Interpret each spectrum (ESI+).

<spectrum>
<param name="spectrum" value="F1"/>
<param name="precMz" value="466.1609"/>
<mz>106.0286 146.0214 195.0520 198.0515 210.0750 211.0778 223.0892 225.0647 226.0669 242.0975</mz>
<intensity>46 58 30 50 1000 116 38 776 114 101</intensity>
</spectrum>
Formula candidates: C24H24N3O7+ (94% of fragment height). Retention 242 s.

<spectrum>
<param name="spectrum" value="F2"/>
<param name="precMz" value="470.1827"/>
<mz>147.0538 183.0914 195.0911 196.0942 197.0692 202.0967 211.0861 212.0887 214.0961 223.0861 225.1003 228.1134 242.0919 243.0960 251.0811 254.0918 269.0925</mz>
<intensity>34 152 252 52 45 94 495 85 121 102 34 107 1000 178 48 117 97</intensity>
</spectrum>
Likely formula C26H23N5O4 ([M+H]+, ion C26H24N5O4+). Class: Diazanaphthalenes. Estimated probability 0.84. Retention 244 s.
Possible structures for C26H23N5O4 [M+H]+ (probability): Fumiquinazoline K, CN1C(=O)C2CC3(O)c4ccccc4N4C(=O)C5(CC5)N(CC1c1nc5ccccc5c(=O)n12)C43: 0.24 | C=C1c2nc3ccccc3c(=O)n2C(CC2(O)c3ccccc3N3C(=O)C4(CC4)NC32)C(=O)N1C (in silico): 0.03 | not listed: 0.73
Fragment ions: 228.1134: C15H16O2+• | 223.0861: C14H11N2O+ | 214.0961: C12H12N3O+ | 211.0861: C13H11N2O+ | 197.0692: C12H9N2O+ | 195.0911: C13H11N2+

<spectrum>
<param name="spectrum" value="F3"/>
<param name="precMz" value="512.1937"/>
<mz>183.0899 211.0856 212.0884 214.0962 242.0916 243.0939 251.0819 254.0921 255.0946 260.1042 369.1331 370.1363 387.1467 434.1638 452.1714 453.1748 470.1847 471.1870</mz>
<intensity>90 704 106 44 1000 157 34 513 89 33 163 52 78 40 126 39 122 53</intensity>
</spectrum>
Likely formula C28H25N5O5 ([M+H]+, ion C28H26N5O5+). Estimated probability 0.78. Retention 246 s.
Possible structures (probability): CC(=O)OC1(CC2C(=O)N(C)C(C)(O)c3nc4ccccc4c(=O)n32)c2ccccc2N2C(=O)C3(CC3)NC21 as [M+H-H2O]+ (in silico): 0.07 | Fumiquinazoline P, C=C1c2nc3ccccc3c(=O)n2C(CC2(O)c3ccccc3N3C(=O)C4(CC4)N(C(C)=O)C32)C(=O)N1C as [M+H]+: 0.05 | Fumiquinazoline N, CC(=O)N1C2N(C(=O)C13CC3)c1ccccc1C2(O)CC1C(=O)N(C)C(C)(O)c2nc3ccccc3c(=O)n21 as [M+H-H2O]+: 0.04 | not listed: 0.84
Fragment ions: 387.1467: C27H19N2O+ | 254.0921: C16H14O3+• | 214.0962: C12H12N3O+ | 211.0856: C13H11N2O+ | 183.0899: C12H11N2+

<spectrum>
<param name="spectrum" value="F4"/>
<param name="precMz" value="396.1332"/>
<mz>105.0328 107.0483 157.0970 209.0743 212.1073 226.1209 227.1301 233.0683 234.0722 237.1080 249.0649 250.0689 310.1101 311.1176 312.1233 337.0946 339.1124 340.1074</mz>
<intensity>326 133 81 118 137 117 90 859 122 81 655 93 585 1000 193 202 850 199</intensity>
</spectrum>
Not annotated. Retention 255 s.

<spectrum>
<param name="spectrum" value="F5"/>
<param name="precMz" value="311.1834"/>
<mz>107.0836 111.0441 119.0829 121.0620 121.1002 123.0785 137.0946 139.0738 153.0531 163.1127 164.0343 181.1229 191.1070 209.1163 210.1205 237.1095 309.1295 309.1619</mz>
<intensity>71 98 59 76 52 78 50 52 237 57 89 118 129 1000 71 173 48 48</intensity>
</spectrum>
Likely formula C17H26O5 ([M+H]+, ion C17H27O5+). Estimated probability 0.85. Retention 259 s.
Fragment ions: 209.1163: C12H17O3+ | 153.0531: C8H9O3+ | 139.0738: C8H11O2+ | 137.0946: C9H13O+ | 123.0785: C8H11O+ | 121.1002: C9H13+ | 111.0441: C6H7O2+ | 107.0836: C8H11+

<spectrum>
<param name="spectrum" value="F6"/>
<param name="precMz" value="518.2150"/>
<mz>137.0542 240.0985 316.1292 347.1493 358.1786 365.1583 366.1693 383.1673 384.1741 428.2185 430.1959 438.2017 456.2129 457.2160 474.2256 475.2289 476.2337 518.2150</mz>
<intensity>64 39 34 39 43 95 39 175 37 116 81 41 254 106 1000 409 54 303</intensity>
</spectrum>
The ion is C28H33NNaO7+. Retention 261 s.

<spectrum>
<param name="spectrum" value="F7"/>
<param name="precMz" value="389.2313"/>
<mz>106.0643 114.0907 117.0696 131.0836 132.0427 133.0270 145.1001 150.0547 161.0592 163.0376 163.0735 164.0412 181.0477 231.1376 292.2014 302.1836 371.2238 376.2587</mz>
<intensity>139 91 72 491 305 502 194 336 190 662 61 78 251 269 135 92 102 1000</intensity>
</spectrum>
Likely formula C23H32O5 ([M+H]+, ion C23H33O5+). Estimated probability 0.90. Retention 265 s.
Possible structures for C23H32O5 [M+H]+ (probability): Mer-NF5003E, CC1CCC2C(C)(C)C(O)CCC2(C)C12Cc1c(O)cc(CO)c(C=O)c1O2: 0.10 | Myrothecisin D, CC1CCC2C(=CCC(O)C2(C)C)C1(C)Cc1c(O)cc(CO)c(C=O)c1O: 0.09 | CC1CCC2C(C)(C)C(O)CCC2(C)C12Cc1c(cc(CO)c(C=O)c1O)O2: 0.09 | not listed: 0.72
Fragment ions: 292.2014: C18H28O3+• | 181.0477: C9H9O4+ | 163.0735: C10H11O2+ | 163.0376: C9H7O3+ | 161.0592: C10H9O2+ | 145.1001: C11H13+ | 133.0270: C8H5O2+ | 131.0836: C10H11+ | 117.0696: C9H9+

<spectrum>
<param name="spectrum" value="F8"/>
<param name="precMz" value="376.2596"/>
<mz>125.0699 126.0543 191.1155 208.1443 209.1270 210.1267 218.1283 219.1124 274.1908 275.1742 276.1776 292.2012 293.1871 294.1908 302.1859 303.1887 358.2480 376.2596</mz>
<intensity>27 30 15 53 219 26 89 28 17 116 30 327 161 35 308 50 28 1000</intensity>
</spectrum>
Formula candidates: C21H34N3O3+ (83% of fragment height). The first would be C21H33N3O3 as [M+H]+. If C21H34N3O3+: fragments: 358.2480 C21H32N3O2+, 275.1742 C16H23N2O2+, 219.1124 C12H15N2O2+, 209.1270 C11H17N2O2+, 191.1155 C11H15N2O+, 126.0543 C6H8NO2+, 125.0699 C6H9N2O+. Retention 266 s.

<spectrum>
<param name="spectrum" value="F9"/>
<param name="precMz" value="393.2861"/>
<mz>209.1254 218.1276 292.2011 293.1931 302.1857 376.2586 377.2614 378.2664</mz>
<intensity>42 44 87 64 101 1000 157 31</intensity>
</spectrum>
[M+NH4]+ of C21H33N3O3; best candidate, uncertain: CC(C)(C)C(=O)Nc1cc(NC(=O)C(C)(C)C)cc(NC(=O)C(C)(C)C)c1. Estimated probability 0.64. Retention 267 s.
Possible structures for C21H33N3O3 [M+NH4]+ (probability): CC(C)(C)C(=O)Nc1cc(NC(=O)C(C)(C)C)cc(NC(=O)C(C)(C)C)c1: 0.64 | N-[3,5-bis(2-methylbutanoylamino)phenyl]-2-methylbutanamide, CCC(C)C(=O)Nc1cc(NC(=O)C(C)CC)cc(NC(=O)C(C)CC)c1: 0.05 | not listed: 0.31
Fragment ions: 376.2586: C21H34N3O3+ (loss of NH3) | 302.1857: C19H26O3+• | 293.1931: C15H25N4O2+ | 218.1276: C12H16N3O+ | 209.1254: C11H17N2O2+

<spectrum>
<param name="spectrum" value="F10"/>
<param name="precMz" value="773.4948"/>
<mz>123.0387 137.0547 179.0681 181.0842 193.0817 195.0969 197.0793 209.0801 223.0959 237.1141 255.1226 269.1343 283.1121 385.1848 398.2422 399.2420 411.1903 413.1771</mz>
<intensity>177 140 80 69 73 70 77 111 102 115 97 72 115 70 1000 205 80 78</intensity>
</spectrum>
[2M+Na]+ of C21H33N3O3; best candidate, uncertain: CC(C)(C)C(=O)Nc1cc(NC(=O)C(C)(C)C)cc(NC(=O)C(C)(C)C)c1. Class: Benzene and substituted derivatives. This ion alone may not settle the call. Estimated probability 0.57. Retention 267 s.
Fragment ions: 255.1226: C14H15N4O+ | 179.0681: C10H11O3+ | 137.0547: C3H9N2O4+

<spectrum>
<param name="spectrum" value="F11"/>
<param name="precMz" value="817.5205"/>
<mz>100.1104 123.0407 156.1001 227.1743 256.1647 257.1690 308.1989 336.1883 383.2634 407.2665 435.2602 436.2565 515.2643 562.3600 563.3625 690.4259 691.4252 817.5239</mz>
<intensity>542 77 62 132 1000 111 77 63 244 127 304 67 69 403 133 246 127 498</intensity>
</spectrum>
Tentative composition C41H69N8O9+. Estimated probability 0.66. Retention 283 s.
Fragment ions: 515.2643: C23H39N4O9+ | 436.2565: C26H34N3O3+ | 308.1989: C21H26NO+ | 227.1743: C12H23N2O2+ | 156.1001: C8H14NO2+ | 100.1104: C6H14N+

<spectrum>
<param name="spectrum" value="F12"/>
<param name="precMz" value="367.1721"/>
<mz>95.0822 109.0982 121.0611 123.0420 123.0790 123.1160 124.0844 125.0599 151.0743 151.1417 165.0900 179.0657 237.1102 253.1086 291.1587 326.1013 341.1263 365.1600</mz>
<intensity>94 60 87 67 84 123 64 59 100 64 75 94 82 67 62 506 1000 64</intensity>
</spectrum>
Tentative composition C17H28NaO7+. This spectrum alone may not be enough to confirm it. Some main peaks are unassigned, so the spectrum may be mixed. Retention 290 s.

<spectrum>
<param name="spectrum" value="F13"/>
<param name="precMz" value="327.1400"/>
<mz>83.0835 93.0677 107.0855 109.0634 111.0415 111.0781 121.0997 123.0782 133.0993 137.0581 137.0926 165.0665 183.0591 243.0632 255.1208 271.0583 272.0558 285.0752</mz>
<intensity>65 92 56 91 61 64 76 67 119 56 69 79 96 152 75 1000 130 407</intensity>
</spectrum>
Tentative composition C14H24NaO7+. This spectrum alone may not be enough to confirm it. Retention 292 s.

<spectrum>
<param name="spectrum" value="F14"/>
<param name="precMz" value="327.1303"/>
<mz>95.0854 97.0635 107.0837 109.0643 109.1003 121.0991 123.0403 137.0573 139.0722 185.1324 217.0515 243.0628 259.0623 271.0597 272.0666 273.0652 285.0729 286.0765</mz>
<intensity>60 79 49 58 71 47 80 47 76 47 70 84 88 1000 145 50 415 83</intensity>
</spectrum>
Small ions: 109.1003 C8H13+, 109.0643 C7H9O+, 95.0854 C7H11+. Retention 293 s.

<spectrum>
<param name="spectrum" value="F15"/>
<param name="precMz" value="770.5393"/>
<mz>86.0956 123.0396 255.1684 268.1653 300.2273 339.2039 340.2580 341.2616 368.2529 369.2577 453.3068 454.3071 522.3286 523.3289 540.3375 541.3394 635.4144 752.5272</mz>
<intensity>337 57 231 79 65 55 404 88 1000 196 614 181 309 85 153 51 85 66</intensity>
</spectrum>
[M+H]+ of C38H71N7O9; a weak lead is CCCCCCCC(=O)NCC(=O)NC(C)C(=O)NC(CC(C)C)C(=O)NC(C)(C)C(=O)NC(CO)C(=O)NC(C(=O)NC(CO)CC(C)C)C(C)CC or something close to it. Estimated probability 0.52. Retention 300 s.
Possible structures for C38H71N7O9 [M+H]+ (probability): CCCCCCCC(=O)NCC(=O)NC(C)C(=O)NC(CC(C)C)C(=O)NC(C)(C)C(=O)NC(CO)C(=O)NC(C(=O)NC(CO)CC(C)C)C(C)CC: 0.23 | not listed: 0.77
Fragment ions: 540.3375: C26H46N5O7+ | 523.3289: C23H47N4O9+ | 522.3286: C28H46N2O7+• | 453.3068: C25H43NO6+• | 339.2039: C21H27N2O2+ | 255.1684: C13H23N2O3+ | 86.0956: C5H12N+

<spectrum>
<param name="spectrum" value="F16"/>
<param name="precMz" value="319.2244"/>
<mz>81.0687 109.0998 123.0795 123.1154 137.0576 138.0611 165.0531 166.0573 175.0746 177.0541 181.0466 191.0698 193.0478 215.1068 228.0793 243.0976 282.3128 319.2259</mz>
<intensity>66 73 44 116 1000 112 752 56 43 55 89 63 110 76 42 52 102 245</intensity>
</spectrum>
Tentative composition C20H31O3+. Estimated probability 0.76. Retention 301 s.
Fragment ions: 319.2259: C20H31O3+ precursor | 191.0698: C11H11O3+ | 177.0541: C10H9O3+ | 175.0746: C11H11O2+ | 165.0531: C9H9O3+ | 137.0576: C8H9O2+ | 123.1154: C9H15+ | 123.0795: C8H11O+ | 109.0998: C8H13+ | 81.0687: C6H9+

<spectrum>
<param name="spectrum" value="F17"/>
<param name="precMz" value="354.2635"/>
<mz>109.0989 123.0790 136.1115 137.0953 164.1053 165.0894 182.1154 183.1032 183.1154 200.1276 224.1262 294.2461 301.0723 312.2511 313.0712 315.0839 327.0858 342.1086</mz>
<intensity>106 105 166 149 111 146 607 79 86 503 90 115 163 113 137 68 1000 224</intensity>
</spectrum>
Tentative composition C20H36NO4+. Estimated probability 0.85. Retention 306 s.
Fragment ions: 312.2511: C18H34NO3+ (loss of C2H2O) | 224.1262: C12H18NO3+ | 200.1276: C10H18NO3+ | 183.1154: C14H15+ | 182.1154: C10H16NO2+ | 165.0894: C10H13O2+ | 164.1053: C10H14NO+ | 137.0953: C9H13O+ | 136.1115: C9H14N+ | 123.0790: C8H11O+

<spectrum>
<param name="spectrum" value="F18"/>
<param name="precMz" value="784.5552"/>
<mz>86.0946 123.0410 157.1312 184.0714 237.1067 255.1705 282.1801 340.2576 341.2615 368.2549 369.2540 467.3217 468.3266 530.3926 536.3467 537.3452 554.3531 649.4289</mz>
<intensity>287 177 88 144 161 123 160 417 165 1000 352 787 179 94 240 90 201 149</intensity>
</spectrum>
[M+H]+ of C39H73N7O9; a weak lead is CCCCCCCC(=O)NCC(=O)NC(C)C(=O)NC(CC(C)C)C(=O)NC(C)(CC)C(=O)NC(CO)C(=O)NC(C(=O)NC(CO)CC(C)C)C(C)CC or something close to it. Class: Polypeptides. Estimated probability 0.52. Retention 306 s.
Possible structures for C39H73N7O9 [M+H]+ (probability): CCCCCCCC(=O)NCC(=O)NC(C)C(=O)NC(CC(C)C)C(=O)NC(C)(CC)C(=O)NC(CO)C(=O)NC(C(=O)NC(CO)CC(C)C)C(C)CC: 0.26 | not listed: 0.74
Fragment ions: 554.3531: C27H48N5O7+ | 536.3467: C25H50N3O9+ | 467.3217: C24H43N4O5+ | 340.2576: C18H34N3O3+ | 184.0714: C9H12O4+• | 86.0946: C5H12N+

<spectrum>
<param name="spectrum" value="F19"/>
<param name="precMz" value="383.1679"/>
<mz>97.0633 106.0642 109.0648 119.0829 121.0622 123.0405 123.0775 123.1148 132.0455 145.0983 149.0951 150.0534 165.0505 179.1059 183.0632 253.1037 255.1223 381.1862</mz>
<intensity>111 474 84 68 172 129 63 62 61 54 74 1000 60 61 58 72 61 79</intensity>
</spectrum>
Small ions: 149.0951 C10H13O+, 109.0648 C7H9O+, 106.0642 C7H8N+. Retention 310 s.

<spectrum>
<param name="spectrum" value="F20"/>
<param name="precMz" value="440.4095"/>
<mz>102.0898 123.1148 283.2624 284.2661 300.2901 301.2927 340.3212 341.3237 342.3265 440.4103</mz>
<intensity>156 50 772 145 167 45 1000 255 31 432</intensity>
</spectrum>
Tentative composition C27H54NO3+. A better scan would help confirm this. Retention 311 s.

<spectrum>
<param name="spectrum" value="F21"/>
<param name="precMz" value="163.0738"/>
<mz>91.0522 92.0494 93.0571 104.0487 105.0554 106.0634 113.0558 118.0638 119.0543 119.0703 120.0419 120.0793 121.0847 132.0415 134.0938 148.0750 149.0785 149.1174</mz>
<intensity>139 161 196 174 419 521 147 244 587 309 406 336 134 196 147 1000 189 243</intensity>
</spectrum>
Small ions: 118.0638 C8H8N+, 106.0634 C7H8N+, 104.0487 C7H6N+, 92.0494 C6H6N+. Retention 313 s.

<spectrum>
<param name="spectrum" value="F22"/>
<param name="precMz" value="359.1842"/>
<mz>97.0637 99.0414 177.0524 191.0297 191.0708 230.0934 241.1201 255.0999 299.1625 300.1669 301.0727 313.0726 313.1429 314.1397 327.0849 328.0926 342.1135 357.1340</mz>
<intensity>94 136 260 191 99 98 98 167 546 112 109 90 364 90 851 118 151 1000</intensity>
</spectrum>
The ion is C21H27O5+. A better scan would help confirm this. Some main peaks are unassigned, so the spectrum may be mixed. Retention 316 s.

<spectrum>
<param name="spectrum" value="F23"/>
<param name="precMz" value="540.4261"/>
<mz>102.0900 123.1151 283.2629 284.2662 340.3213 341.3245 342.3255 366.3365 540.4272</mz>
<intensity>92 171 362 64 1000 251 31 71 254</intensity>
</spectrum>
Tentative composition C31H58NO6+. A better scan would help confirm this. Retention 317 s.

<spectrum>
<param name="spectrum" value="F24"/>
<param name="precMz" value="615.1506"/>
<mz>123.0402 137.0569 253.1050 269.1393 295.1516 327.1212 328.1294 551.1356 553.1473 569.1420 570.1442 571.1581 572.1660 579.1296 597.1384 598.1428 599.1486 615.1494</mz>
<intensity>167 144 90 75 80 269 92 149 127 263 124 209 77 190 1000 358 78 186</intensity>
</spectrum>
The ion is C33H27O12+. Retention 318 s.

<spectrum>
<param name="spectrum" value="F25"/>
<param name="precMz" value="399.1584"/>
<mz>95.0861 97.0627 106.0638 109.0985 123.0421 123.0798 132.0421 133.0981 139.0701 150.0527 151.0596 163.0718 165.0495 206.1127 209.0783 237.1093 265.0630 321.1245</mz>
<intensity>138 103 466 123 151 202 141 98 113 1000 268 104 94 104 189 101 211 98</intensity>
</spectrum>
Small ions: 123.0798 C8H11O+, 106.0638 C7H8N+. Retention 321 s.

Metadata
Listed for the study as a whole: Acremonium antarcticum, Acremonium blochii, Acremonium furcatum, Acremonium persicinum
MS platform: impact HD
Preparation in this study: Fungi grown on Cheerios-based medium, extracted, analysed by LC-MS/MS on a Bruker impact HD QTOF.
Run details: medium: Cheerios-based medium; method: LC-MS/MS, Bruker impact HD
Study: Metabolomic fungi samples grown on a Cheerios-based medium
